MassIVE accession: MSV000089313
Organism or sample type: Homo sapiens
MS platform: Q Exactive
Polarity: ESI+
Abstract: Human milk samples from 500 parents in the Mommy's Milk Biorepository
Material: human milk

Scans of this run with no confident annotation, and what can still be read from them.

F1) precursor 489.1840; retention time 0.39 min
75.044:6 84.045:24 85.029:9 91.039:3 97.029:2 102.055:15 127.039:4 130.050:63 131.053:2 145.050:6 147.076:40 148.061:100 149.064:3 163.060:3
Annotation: Tentative formulas, best first: C19H29N4O11+ 0.31. Small ions: 148.061 C5H10NO4+, 147.076 C5H11N2O3+, 145.050 C6H9O4+, 130.050 C5H8NO3+, 102.055 C4H8NO2+, 85.029 C4H5O2+, 84.045 C4H6NO+, 75.044 C3H7O2+.

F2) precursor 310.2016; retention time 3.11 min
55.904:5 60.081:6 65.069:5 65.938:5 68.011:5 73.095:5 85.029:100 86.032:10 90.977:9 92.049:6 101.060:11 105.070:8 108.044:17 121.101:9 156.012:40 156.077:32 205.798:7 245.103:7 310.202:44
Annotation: Tentative composition C17H28NO4+.
Peak formulas, by exact mass: 60.081 C3H10N+; 85.029 C4H5O2+; 92.049 C6H6N+; 101.060 C5H9O2+; 105.070 C8H9+; 108.044 C6H6NO+; 121.101 C9H13+; 310.202 precursor

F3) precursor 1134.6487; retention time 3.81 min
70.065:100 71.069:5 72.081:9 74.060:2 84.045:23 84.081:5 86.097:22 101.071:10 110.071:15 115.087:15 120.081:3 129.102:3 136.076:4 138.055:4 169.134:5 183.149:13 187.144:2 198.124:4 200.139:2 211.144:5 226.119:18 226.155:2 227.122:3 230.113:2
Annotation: Small ions: 169.134 C9H17N2O+, 115.087 C5H11N2O+, 110.071 C5H8N3+, 101.071 C4H9N2O+, 86.097 C5H12N+, 84.045 C4H6NO+, 72.081 C4H10N+, 70.065 C4H8N+.

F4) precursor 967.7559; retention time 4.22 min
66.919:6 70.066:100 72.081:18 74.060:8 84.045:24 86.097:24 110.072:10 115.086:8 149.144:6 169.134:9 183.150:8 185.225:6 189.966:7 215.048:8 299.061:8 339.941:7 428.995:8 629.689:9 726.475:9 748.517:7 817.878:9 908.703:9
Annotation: Small ions: 169.134 C9H17N2O+, 115.086 C5H11N2O+, 110.072 C5H8N3+, 86.097 C5H12N+, 84.045 C4H6NO+, 74.060 C3H8NO+, 72.081 C4H10N+, 70.066 C4H8N+.

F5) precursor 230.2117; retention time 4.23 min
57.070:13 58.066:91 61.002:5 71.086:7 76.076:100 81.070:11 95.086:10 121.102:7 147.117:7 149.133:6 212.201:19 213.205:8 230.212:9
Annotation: Tentatively N-(2-hydroxypropyl)decanamide, CCCCCCCCCC(=O)NCC(C)O (C13H27NO2, [M+H]+). Likely class: Fatty Acyls.
Chance of each structure for C13H27NO2 [M+H]+: N-(2-hydroxypropyl)decanamide, CCCCCCCCCC(=O)NCC(C)O, p=0.56; something else, p=0.44
Peak formulas, by exact mass: 57.070 C4H9+; 58.066 C3H8N+; 71.086 C5H11+; 76.076 C3H10NO+; 81.070 C6H9+; 95.086 C7H11+; 121.102 C9H13+; 149.133 C11H17+ (loss of C2H11NO2); 212.201 C13H26NO+ (loss of H2O); 230.212 precursor

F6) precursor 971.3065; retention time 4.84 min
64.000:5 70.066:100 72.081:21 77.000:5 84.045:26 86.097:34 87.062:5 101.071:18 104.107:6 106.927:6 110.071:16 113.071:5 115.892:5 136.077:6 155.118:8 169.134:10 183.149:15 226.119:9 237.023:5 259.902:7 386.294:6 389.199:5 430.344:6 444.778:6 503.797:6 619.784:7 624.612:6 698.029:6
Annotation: Small ions: 169.134 C9H17N2O+, 155.118 C8H15N2O+, 110.071 C5H8N3+, 104.107 C5H14NO+, 101.071 C4H9N2O+, 86.097 C5H12N+, 84.045 C4H6NO+, 72.081 C4H10N+, 70.066 C4H8N+.

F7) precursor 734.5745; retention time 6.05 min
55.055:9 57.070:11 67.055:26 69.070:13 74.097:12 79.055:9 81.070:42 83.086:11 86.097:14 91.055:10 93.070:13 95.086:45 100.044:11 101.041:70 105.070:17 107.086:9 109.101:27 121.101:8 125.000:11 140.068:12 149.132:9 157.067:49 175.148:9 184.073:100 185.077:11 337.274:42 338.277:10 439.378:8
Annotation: Small ions: 149.132 C11H17+, 121.101 C9H13+, 109.101 C8H13+, 107.086 C8H11+, 105.070 C8H9+, 95.086 C7H11+, 93.070 C7H9+, 91.055 C7H7+, 86.097 C5H12N+, 83.086 C6H11+, 81.070 C6H9+, 79.055 C6H7+, 74.097 C4H12N+, 69.070 C5H9+, 67.055 C5H7+, 57.070 C4H9+.

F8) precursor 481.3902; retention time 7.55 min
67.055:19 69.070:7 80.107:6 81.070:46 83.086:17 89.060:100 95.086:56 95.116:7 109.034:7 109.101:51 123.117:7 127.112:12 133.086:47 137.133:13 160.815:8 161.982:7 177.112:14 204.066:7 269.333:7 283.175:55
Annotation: Small ions: 137.133 C10H17+, 133.086 C6H13O3+, 127.112 C8H15O+, 123.117 C9H15+, 109.101 C8H13+, 95.086 C7H11+, 89.060 C4H9O2+, 83.086 C6H11+, 81.070 C6H9+, 69.070 C5H9+, 67.055 C5H7+.
